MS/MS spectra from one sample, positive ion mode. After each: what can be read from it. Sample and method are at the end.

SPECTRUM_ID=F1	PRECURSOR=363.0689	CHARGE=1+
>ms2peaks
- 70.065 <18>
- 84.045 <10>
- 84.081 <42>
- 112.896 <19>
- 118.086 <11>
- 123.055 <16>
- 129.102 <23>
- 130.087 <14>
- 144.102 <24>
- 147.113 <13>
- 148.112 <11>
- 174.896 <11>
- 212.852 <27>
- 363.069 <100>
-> Fragments with one fitting formula: 148.112 C10H14N+, 147.113 C6H15N2O2+, 144.102 C7H14NO2+, 130.087 C6H12NO2+, 129.102 C6H13N2O+, 123.055 C6H7N2O+, 118.086 C5H12NO2+, 84.081 C5H10N+, 84.045 C4H6NO+, 70.065 C4H8N+. Often a marker: 84.081 (lysine or pipecolate immonium), 84.045 (glutamate or glutamine fragment), 70.065 (proline immonium); isomers are possible. RT 0.3 min.

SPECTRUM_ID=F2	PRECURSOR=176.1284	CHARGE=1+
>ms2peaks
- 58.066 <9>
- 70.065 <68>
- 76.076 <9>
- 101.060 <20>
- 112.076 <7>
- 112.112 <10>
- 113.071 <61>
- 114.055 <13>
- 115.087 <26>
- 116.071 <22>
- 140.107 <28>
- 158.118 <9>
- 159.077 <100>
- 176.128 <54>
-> Likely formula C8H17NO3 ([M+H]+, ion C8H18NO3+). RT 0.3 min.

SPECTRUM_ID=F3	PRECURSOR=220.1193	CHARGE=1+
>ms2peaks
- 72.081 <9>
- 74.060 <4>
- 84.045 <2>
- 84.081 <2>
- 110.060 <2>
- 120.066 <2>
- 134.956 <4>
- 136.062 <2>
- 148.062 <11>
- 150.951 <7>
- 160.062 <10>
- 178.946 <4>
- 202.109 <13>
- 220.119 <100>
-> Likely Zeatin, CC(=CCNc1nc[nH]c2ncnc1-2)CO or a close isomer (C10H13N5O, [M+H]+). RT 0.3 min.
Candidates for C10H13N5O [M+H]+, with the chance of each: Zeatin, CC(=CCNc1nc[nH]c2ncnc1-2)CO: 0.47; 1-(7H-purin-6-yl)piperidin-4-ol, OC1CCN(c2ncnc3nc[nH]c23)CC1: 0.06; something else: 0.47
Assigned peaks: 72.081: C4H10N+; 74.060: C3H8NO+; 84.045: C4H6NO+; 84.081: C5H10N+; 110.060: C6H8NO+; 136.062: C5H6N5+ loss of C5H8O; 148.062: C6H6N5+ loss of C4H8O; 160.062: C7H6N5+ loss of C3H8O; 202.109: C10H12N5+ loss of H2O; 220.119: C10H14N5O+ precursor

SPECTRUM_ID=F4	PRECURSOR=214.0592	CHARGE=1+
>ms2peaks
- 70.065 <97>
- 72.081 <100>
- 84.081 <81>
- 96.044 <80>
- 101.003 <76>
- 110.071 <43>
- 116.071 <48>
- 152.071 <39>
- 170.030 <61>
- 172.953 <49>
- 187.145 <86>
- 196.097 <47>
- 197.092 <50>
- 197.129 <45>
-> Tentative composition C6H13KN3O3+. This scan alone may not settle the call. RT 0.3 min.

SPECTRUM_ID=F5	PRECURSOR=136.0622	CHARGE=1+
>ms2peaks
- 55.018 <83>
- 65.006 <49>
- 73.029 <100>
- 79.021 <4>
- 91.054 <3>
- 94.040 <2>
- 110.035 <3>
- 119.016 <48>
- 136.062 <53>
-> Tentative composition C5H6N5+. Possibly formed in the source. Some main peaks are unassigned, so the spectrum may be mixed. RT 0.3 min.

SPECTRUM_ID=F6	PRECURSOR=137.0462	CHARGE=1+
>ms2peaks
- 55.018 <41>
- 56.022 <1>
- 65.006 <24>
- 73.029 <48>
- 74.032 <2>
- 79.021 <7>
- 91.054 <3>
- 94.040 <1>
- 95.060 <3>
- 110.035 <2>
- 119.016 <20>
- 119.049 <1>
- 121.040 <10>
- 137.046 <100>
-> Likely formula C5H4N4O ([M+H]+, ion C5H5N4O+). RT 0.3 min.

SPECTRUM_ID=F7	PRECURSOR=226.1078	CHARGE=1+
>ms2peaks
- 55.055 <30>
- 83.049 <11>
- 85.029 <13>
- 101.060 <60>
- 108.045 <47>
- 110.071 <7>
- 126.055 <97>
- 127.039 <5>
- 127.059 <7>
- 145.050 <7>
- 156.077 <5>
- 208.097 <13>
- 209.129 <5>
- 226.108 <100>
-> Likely formula C11H15NO4 ([M+H]+, ion C11H16NO4+). RT 0.3 min.
Assigned peaks: 55.055: C4H7+; 83.049: C5H7O+; 85.029: C4H5O2+; 101.060: C5H9O2+; 108.045: C6H6NO+; 126.055: C6H8NO2+; 127.039: C6H7O3+ loss of C5H9NO; 145.050: C6H9O4+ loss of C5H7N; 208.097: C11H14NO3+ loss of H2O; 226.108: C11H16NO4+ precursor

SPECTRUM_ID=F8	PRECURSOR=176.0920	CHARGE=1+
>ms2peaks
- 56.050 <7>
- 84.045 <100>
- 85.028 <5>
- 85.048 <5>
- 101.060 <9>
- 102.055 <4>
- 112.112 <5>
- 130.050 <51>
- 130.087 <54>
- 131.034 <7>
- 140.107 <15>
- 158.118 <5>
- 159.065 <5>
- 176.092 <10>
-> Likely Poly(gamma-ethyl L-glutamate), CCOC(=O)CCC(N)C(=O)O (C7H13NO4, [M+H]+). Likely class: Carboxylic acids and derivatives. RT 0.3 min.
Candidates for C7H13NO4 [M+H]+, with the chance of each: Poly(gamma-ethyl L-glutamate), CCOC(=O)CCC(N)C(=O)O: 0.74; something else: 0.26
Assigned peaks: 56.050: C3H6N+; 84.045: C4H6NO+ loss of C3H8O3; 85.028: C4H5O2+ loss of C3H9NO2; 101.060: C5H9O2+ (*CCC(=O)OCC); 102.055: C4H8NO2+ (*CCC(N)C(=O)O); 130.050: C5H8NO3+ loss of C2H6O; 130.087: C6H12NO2+ loss of CH2O2; 131.034: C5H7O4+ loss of C2H7N; 159.065: C7H11O4+ loss of NH3; 176.092: C7H14NO4+ precursor

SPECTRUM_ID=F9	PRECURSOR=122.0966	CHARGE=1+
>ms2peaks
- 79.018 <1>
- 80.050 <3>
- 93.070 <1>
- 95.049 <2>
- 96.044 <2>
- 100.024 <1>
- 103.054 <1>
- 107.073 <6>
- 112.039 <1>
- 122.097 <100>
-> Tentatively N,N-Dimethylaniline, CN(C)c1ccccc1 (C8H11N, [M+H]+). RT 0.4 min.
Candidates for C8H11N [M+H]+, with the chance of each: N,N-Dimethylaniline, CN(C)c1ccccc1: 0.52; 2,4,6-Trimethylpyridine, Cc1cc(C)nc(C)c1: 0.12; 4-ethenyl-2-methyl-1,2-dihydropyridine, C=CC1=CC(C)NC=C1: 0.05; something else: 0.31
Assigned peaks: 80.050: C5H6N+ loss of C3H6; 93.070: C7H9+ loss of CH3N; 107.073: C7H9N+•; 122.097: C8H12N+ precursor

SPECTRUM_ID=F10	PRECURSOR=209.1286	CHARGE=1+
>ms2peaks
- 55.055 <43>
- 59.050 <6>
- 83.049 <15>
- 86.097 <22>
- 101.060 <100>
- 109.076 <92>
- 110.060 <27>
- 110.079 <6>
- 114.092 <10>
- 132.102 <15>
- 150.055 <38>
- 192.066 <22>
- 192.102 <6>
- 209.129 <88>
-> Tentative composition C11H17N2O2+. RT 0.4 min.
Assigned peaks: 55.055: C4H7+; 59.050: C3H7O+; 83.049: C5H7O+; 86.097: C5H12N+; 101.060: C5H9O2+; 109.076: C6H9N2+; 110.060: C6H8NO+ loss of C5H9NO; 114.092: C6H12NO+ loss of C5H5NO; 132.102: C6H14NO2+ loss of C5H3N; 150.055: C8H8NO2+ loss of C3H9N; 192.102: C11H14NO2+ loss of NH3; 209.129: C11H17N2O2+ precursor

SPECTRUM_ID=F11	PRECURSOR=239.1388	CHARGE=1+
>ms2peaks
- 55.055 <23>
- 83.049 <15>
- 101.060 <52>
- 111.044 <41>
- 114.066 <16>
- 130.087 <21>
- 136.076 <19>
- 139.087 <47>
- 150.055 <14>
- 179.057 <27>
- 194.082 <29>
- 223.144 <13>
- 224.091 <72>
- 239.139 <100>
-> Tentative composition C12H19N2O3+. This scan alone may not settle the call. RT 0.4 min.
Assigned peaks: 55.055: C4H7+; 83.049: C5H7O+; 101.060: C5H9O2+; 111.044: C6H7O2+; 130.087: C6H12NO2+; 136.076: C8H10NO+; 139.087: C7H11N2O+; 150.055: C8H8NO2+ loss of C4H11NO; 194.082: C10H12NO3+ loss of C2H7N; 239.139: C12H19N2O3+ precursor

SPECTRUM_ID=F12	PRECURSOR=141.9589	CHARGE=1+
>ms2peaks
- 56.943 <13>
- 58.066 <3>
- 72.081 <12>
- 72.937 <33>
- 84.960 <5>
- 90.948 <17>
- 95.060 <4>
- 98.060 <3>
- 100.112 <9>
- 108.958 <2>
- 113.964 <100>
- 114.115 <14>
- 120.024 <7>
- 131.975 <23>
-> Reads as inorganic or metal-containing ion. RT 0.4 min.

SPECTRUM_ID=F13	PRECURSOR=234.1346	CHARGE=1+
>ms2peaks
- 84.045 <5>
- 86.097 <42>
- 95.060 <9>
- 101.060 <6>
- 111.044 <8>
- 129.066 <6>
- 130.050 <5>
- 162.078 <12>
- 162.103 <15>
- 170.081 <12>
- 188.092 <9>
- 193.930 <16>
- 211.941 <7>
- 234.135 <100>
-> Likely formula C10H19NO5 ([M+H]+, ion C10H20NO5+). This scan alone may not settle the call. RT 0.4 min.
Assigned peaks: 84.045: C4H6NO+; 86.097: C5H12N+; 101.060: C5H9O2+; 111.044: C6H7O2+; 130.050: C5H8NO3+; 170.081: C8H12NO3+ loss of C2H8O2; 188.092: C8H14NO4+ loss of C2H6O; 234.135: C10H20NO5+ precursor

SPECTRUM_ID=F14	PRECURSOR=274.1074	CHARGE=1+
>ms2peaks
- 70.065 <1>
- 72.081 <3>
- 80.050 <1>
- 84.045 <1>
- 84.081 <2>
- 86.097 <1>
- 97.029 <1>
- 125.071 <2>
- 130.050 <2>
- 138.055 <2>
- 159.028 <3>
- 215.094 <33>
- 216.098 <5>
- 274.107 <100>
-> Tentative composition C15H16NO4+. This scan alone may not settle the call. RT 0.4 min.
Candidates for C15H15NO4 [M+H]+, with the chance of each: Zelandopam, Oc1ccc(C2CNCc3c2ccc(O)c3O)cc1O: 0.18; something else: 0.82
Assigned peaks: 72.081: C4H10N+; 80.050: C5H6N+; 84.081: C5H10N+; 130.050: C5H8NO3+; 138.055: C7H8NO2+; 215.094: C13H13NO2+•; 274.107: C15H16NO4+ precursor

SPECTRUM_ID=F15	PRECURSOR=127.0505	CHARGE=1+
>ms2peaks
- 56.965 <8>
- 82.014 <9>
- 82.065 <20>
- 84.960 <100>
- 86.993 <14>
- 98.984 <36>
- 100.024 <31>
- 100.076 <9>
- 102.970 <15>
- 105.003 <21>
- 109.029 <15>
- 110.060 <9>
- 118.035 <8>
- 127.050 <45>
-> Likely formula C5H6N2O2 ([M+H]+, ion C5H7N2O2+). Some main peaks are unassigned, so the spectrum may be mixed. RT 0.4 min.

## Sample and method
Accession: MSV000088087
